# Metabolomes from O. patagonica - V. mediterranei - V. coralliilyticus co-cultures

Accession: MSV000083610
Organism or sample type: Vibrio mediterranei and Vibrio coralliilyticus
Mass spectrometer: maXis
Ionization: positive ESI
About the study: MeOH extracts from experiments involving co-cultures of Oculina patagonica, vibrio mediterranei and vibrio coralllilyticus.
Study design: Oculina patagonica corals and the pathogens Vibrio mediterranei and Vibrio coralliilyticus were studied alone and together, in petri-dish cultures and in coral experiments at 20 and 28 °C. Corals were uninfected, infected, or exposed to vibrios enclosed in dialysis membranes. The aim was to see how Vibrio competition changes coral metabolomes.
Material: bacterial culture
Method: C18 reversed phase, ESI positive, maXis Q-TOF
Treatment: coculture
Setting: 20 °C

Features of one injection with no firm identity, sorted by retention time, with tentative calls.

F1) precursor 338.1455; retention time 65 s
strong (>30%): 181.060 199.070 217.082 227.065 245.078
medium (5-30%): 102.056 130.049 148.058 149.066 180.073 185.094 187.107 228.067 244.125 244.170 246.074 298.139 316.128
Low-mass fragments fit 102.056 C4H8NO2+.

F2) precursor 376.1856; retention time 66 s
strong (>30%): 116.071 [C5H10NO2+] 136.075 [C8H10NO+] 233.128 [C13H17N2O2+]
medium (5-30%): 102.056 [C4H8NO2+] 120.079 130.053 137.079 181.059 185.090 199.070 [C8H11N2O4+] 217.082 [C8H13N2O5+] 234.128 261.120 279.135 [C14H19N2O4+ loss of C5H7NO]
weak (<5%): 132.102 [C6H14NO2+]
[M+H]+ of C19H25N3O5; a weak lead is Pro-Tyr-Pro, O=C(NC(Cc1ccc(O)cc1)C(=O)N1CCCC1C(=O)O)C1CCCN1 or something close to it. Estimated probability 0.60.
Chance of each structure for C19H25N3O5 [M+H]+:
Pro-Tyr-Pro, O=C(NC(Cc1ccc(O)cc1)C(=O)N1CCCC1C(=O)O)C1CCCN1 (0.60)
Tyr-Pro-Pro, NC(Cc1ccc(O)cc1)C(=O)N1CCCC1C(=O)N1CCCC1C(=O)O (0.08)
none of these (0.32)

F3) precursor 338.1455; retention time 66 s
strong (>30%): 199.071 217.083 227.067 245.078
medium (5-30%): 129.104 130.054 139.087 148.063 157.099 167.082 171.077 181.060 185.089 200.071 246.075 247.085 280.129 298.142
No annotation.

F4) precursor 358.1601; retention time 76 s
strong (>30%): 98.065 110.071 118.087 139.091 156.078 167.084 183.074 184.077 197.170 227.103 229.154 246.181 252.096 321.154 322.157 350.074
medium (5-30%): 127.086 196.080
Low-mass fragments fit 118.087 C5H12NO2+.

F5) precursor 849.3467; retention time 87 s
strong (>30%): 231.099 245.076 262.104 346.126 358.167 375.185 457.161 475.168 560.262 [C28H38N3O9+] 588.252 849.345 [precursor]
medium (5-30%): 242.150 [C11H20N3O3+] 244.088 328.122 476.171 570.239 698.299 716.306
Ion formula probably C33H53N8O18+. Estimated probability 0.67.

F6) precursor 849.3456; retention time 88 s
strong (>30%): 231.097 245.076 262.104 346.123 358.159 375.186 475.165 588.252 849.346 [precursor]
medium (5-30%): 242.148 [C6H20N5O5+] 244.092 [C9H14N3O5+] 328.110 457.157 476.169 560.257 570.243 589.251 716.307
Ion formula probably C33H53N8O18+. Estimated probability 0.67.

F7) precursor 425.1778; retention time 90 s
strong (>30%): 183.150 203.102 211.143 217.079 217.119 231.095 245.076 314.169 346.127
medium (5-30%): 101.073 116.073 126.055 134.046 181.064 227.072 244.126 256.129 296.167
Mass differences fit C12H20O10 to 101.073.

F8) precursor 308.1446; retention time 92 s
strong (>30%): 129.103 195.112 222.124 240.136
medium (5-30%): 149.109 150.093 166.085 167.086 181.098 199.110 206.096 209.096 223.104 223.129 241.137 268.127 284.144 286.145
Formula candidates: C11H22N3O7+ 0.14.

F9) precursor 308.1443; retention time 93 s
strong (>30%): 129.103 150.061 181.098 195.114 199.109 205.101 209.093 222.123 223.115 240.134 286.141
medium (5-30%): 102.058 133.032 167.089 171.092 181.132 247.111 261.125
Low-mass fragments fit 129.103 C6H13N2O+. Formula candidates: C11H22N3O7+ 0.11.

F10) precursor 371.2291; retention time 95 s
strong (>30%): 129.102 [C6H13N2O+] 240.136
medium (5-30%): 101.105 110.071 [C5H8N3+] 128.078 139.088 [C7H11N2O+] 141.104 156.084 167.081 [C8H11N2O2+] 170.063 186.118 195.110 199.182 [C11H23N2O+] 223.107 [C11H15N2O3+] 226.119 [C10H16N3O3+] 246.965 258.148 [C16H20NO2+] 274.184
Ion formula probably C17H31N4O5+. This scan alone may not settle the call. Estimated probability 0.84.

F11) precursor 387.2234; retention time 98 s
strong (>30%): 229.155 [C11H21N2O3+]
medium (5-30%): 131.083 157.103 171.150 [C9H19N2O+] 183.148 [C10H19N2O+] 187.108 [C8H15N2O3+] 199.143 [C10H19N2O2+] 230.155 [C15H20NO+]
weak (<5%): 159.083 173.093 [C7H13N2O3+]
Ion formula probably C17H31N4O6+. Estimated probability 0.61.

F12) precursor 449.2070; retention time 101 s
strong (>30%): 104.054 [C4H10NS+] 116.073 130.087 [C6H12NO2+] 157.098 [C7H13N2O2+] 175.107 [C7H15N2O3+] 185.092 [C8H13N2O3+] 203.102 [C8H15N2O4+] 247.112 [C10H19N2O3S+]
medium (5-30%): 141.068 142.122 [C8H16NO+] 159.079 173.128 [C8H17N2O2+] 186.093 197.132 [C15H17+] 204.105 244.109 [C13H14N3O2+] 248.113 316.130
[M+H]+ of C18H32N4O7S; a weak lead is CSCCC(NC(=O)C(NC(=O)C(N)C(C)O)C(C)O)C(=O)N1CCCC1C(=O)O or something close to it. Likely class: Carboxylic acids and derivatives. Estimated probability 0.57.
Chance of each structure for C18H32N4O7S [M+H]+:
CSCCC(NC(=O)C(NC(=O)C(N)C(C)O)C(C)O)C(=O)N1CCCC1C(=O)O (0.57)
none of these (0.43)

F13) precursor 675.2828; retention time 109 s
strong (>30%): 199.105 [C4H15N4O5+] 227.102 229.117 314.131 344.178
medium (5-30%): 185.093 [C8H13N2O3+] 203.101 213.126 226.120 228.105 244.138 296.116 326.166 332.151 339.118 345.179 346.131 413.191
Likely formula C27H42N6O14 ([M+H]+, ion C27H43N6O14+). Likely class: Polypeptides. This scan alone may not settle the call. Estimated probability 0.91.

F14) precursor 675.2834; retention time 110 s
strong (>30%): 199.109 [C9H15N2O3+] 203.102 227.101 229.113 [C5H17N4O6+] 231.098 245.077 314.129 344.181 346.112 475.166 675.275
medium (5-30%): 116.071 [C5H10NO2+] 185.098 197.127 227.071 [C14H11O3+] 244.129 [C10H18N3O4+] 345.180 358.159
Likely formula C27H42N6O14 ([M+H]+, ion C27H43N6O14+). Likely class: Polypeptides. This scan alone may not settle the call. Estimated probability 0.92.

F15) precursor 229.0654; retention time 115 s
strong (>30%): 158.026 [C6H8NO2S+ loss of C3H5NO] 212.036 [C9H10NO3S+ loss of NH3]
medium (5-30%): 97.013 125.072 [C6H9N2O+] 126.071 130.121 143.073 181.099 [C9H13N2O2+ loss of OS] 183.061 183.148 213.044
weak (<5%): 110.074 125.005 [C6H5OS+] 132.009 153.063 156.106 159.029 183.109
Likely formula C9H12N2O3S ([M+H]+, ion C9H13N2O3S+). This scan alone may not settle the call. Estimated probability 0.87.

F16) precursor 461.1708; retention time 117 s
strong (>30%): 167.082 [C8H11N2O2+] 201.088 [C8H13N2O4+]
medium (5-30%): 102.058 124.073 129.104 130.047 147.076 [C5H11N2O3+] 155.080 173.132 [C13H17+] 183.076 [C8H11N2O3+] 215.086 229.118 [C10H17N2O4+] 229.147 [C10H21N4S+] 243.082 251.101 [C12H15N2O4+] 259.080 272.113 [C12H18NO6+] 279.181
Ion formula probably C18H29N4O8S+. This scan alone may not settle the call. Estimated probability 0.76.

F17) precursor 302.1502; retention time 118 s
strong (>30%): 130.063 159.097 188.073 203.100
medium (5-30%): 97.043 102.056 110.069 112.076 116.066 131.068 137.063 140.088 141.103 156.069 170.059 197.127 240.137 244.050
Ion formula probably C16H20N3O3+. Much of the strong signal is not assigned to this ion.

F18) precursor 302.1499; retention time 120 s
strong (>30%): 130.066 [C9H8N+] 188.071 [C11H10NO2+] 203.101
medium (5-30%): 110.072 [C5H8N3+] 116.072 [C5H10NO2+] 121.083 122.060 [C7H8NO+] 140.070 [C7H10NO2+] 146.062 157.134 158.080 [C7H12NO3+] 160.096 [C7H14NO3+] 164.043 171.893 189.076 256.144 [C15H18N3O+ loss of CH2O2] 267.066 268.067
Ion formula probably C16H20N3O3+. Estimated probability 0.61.
Chance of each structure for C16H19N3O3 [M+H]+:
prolyltryptophan, O=C(O)C(Cc1c[nH]c2ccccc12)NC(=O)C1CCCN1 (0.20)
none of these (0.80)

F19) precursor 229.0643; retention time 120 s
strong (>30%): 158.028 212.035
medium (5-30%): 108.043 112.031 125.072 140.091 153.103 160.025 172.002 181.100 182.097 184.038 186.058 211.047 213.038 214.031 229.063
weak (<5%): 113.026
Composition C9H13N2O3S+; not identified further. This scan alone may not settle the call.

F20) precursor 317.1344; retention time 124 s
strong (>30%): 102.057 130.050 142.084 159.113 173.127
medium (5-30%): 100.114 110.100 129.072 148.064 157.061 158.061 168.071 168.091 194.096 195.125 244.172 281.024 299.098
Ion formula probably C13H21N2O7+.

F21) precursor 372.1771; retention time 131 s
strong (>30%): 102.054 [C4H8NO2+] 130.050 [C5H8NO3+] 148.060 [C5H10NO4+] 197.129 [C10H17N2O2+] 198.131
medium (5-30%): 117.083 132.079 141.067 [C6H9N2O2+] 164.083 [C8H10N3O+] 177.074 185.164 [C10H21N2O+] 186.168 201.127 [C14H17O+] 217.117 [C9H17N2O4+] 225.127 235.115 358.162 [C15H24N3O7+ loss of CH2] 361.243
Likely formula C16H25N3O7 ([M+H]+, ion C16H26N3O7+). This scan alone may not settle the call. Estimated probability 0.83.
Chance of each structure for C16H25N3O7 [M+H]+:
CC(C)CC(NC(=O)C1CCC(=O)N1)C(=O)NC(CCC(=O)O)C(=O)O (in silico) (0.10)
CCC(C)C(NC(=O)C1CCC(=O)N1)C(=O)NC(CCC(=O)O)C(=O)O (in silico) (0.03)
none of these (0.87)

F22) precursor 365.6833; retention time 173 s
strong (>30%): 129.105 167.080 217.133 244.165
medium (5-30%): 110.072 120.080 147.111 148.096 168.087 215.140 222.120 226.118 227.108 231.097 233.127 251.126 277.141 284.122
Low-mass fragments fit 148.096 C6H14NO3+.

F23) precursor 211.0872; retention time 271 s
strong (>30%): 169.077 [C11H9N2+ loss of C2H2O] 193.077 [C13H9N2+ loss of H2O] 211.087 [precursor]
medium (5-30%): 167.056 168.074 170.078 185.074 192.065 193.050 194.080
weak (<5%): 156.079 186.073 191.069 195.081
Likely 1-acetyl beta carboline, CC(=O)c1nccc2c1[nH]c1ccccc12 (C13H10N2O, [M+H]+). Likely class: Harmala alkaloids. This scan alone may not settle the call. Estimated probability 0.88.
Chance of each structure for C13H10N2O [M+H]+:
1-acetyl beta carboline, CC(=O)c1nccc2c1[nH]c1ccccc12 (0.88)
none of these (0.12)

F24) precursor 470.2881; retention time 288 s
strong (>30%): 155.010 [C3H8O5P+] 311.257 [C19H35O3+]
medium (5-30%): 109.099 121.103 135.116 [C10H15+] 137.134 137.171 154.170 184.098 [C9H14NO3+] 237.220 [C16H29O+] 238.230 266.035 279.051 312.262 322.042 329.269 [C19H37O4+] 391.219 463.971
Tentatively the lipid LPA 18:1;O (C21H41O8P, [M+NH4]+). Estimated probability 0.62.

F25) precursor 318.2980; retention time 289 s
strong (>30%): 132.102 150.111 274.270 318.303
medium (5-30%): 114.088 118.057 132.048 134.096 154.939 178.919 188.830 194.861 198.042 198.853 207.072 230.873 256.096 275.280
Composition C18H40NO3+; not identified further. This scan alone may not settle the call.
